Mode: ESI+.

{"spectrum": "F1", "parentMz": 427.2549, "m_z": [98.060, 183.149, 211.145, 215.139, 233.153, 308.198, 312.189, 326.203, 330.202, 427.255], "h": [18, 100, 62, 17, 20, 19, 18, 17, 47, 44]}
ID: Likely formula C20H34N4O6 ([M+H]+, ion C20H35N4O6+). A better scan would help confirm this. Eluted at 148 s.
Fragment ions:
  98.060 C5H8NO+
  183.149 C10H19N2O+
  211.145 C11H19N2O2+
  215.139 C10H19N2O3+
  308.198 C16H26N3O3+ (loss of C4H9NO3)
  312.189 C15H26N3O4+ (loss of C5H9NO2)
  330.202 C15H28N3O5+ (loss of C5H7NO)
  427.255 C20H35N4O6+ (precursor)

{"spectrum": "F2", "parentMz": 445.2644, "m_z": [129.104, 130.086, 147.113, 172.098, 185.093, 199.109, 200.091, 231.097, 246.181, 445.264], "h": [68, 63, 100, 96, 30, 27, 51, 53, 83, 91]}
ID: Fragments with one fitting formula: 129.104 C6H13N2O+. Eluted at 151 s.

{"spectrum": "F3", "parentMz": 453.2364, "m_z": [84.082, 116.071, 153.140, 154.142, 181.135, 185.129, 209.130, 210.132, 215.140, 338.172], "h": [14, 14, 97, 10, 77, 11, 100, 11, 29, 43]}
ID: Likely formula C21H32N4O7 ([M+H]+, ion C21H33N4O7+). Likely class: Polypeptides. Eluted at 167 s.
Fragment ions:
  84.082 C5H10N+
  116.071 C5H10NO2+
  153.140 C9H17N2+
  181.135 C10H17N2O+
  185.129 C9H17N2O2+
  209.130 C11H17N2O2+
  215.140 C10H19N2O3+
  338.172 C16H24N3O5+ (loss of C5H9NO2)

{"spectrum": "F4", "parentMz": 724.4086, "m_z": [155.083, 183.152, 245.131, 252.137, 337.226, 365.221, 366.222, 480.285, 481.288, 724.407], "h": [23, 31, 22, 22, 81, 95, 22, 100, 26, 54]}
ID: Likely formula C37H53N7O8 ([M+H]+, ion C37H54N7O8+). A better scan would help confirm this. Eluted at 226 s.
Possible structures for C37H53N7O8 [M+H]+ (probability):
  CCC(C)C(NC(=O)C1CCCN1C(=O)CNC(=O)C1CCCN1C(=O)C(Cc1ccccc1)NC(=O)C1CCCN1)C(=O)N1CCCC1C(=O)O (in silico) 0.11
  not listed 0.89
Fragment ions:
  155.083 C7H11N2O2+
  724.407 C37H54N7O8+ (precursor)

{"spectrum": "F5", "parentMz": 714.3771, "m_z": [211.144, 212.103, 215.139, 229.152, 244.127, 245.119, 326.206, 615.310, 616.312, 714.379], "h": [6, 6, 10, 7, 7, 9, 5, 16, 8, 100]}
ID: Likely formula C33H53N7O9 ([M+Na]+, ion C33H53N7NaO9+). This ion alone may not settle the call. Eluted at 231 s.

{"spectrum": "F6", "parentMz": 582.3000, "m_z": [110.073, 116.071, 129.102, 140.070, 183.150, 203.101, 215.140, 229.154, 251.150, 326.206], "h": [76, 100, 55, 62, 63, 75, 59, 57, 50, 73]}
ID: Fragments with one fitting formula: 116.071 C5H10NO2+. Eluted at 240 s.

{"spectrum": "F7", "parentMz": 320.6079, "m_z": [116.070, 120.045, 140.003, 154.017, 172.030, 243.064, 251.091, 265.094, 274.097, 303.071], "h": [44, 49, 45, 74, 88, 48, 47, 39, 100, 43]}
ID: Fragments with one fitting formula: 116.070 C5H10NO2+. Eluted at 245 s.

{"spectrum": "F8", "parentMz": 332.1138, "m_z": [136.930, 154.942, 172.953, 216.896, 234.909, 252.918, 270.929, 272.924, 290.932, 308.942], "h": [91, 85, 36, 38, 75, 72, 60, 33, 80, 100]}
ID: Not annotated. Eluted at 356 s.

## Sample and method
Source given for the study: environmental samples
Mass spectrometer: maXis
Preparation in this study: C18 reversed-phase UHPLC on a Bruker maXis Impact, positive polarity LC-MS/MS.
Setting: cave
Material: bacterial isolate
Project: Cave Bacteria Metabolic Profiling
Accession: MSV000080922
